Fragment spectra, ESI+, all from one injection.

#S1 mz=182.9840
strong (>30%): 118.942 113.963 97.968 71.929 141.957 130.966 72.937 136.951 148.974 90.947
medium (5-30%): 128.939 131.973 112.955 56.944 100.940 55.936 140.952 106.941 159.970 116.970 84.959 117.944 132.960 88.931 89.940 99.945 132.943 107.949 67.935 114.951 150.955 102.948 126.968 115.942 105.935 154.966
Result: Likely inorganic or metal-containing ion. Retention 12.4 min.

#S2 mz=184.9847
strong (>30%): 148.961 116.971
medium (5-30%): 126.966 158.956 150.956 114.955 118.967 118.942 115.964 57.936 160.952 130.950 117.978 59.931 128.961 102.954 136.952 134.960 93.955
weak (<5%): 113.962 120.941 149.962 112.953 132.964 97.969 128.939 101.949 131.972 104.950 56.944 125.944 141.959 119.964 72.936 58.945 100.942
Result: Likely inorganic or metal-containing ion. Retention 12.2 min.

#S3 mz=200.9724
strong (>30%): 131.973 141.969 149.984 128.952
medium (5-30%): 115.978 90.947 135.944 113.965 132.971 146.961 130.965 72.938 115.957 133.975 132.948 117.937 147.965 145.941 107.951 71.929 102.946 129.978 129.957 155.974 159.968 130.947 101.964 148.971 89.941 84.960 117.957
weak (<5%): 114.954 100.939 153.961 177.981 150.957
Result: Likely inorganic or metal-containing ion. Retention 12.4 min.

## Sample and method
Species: Mus musculus
Acquired on: impact
Preparation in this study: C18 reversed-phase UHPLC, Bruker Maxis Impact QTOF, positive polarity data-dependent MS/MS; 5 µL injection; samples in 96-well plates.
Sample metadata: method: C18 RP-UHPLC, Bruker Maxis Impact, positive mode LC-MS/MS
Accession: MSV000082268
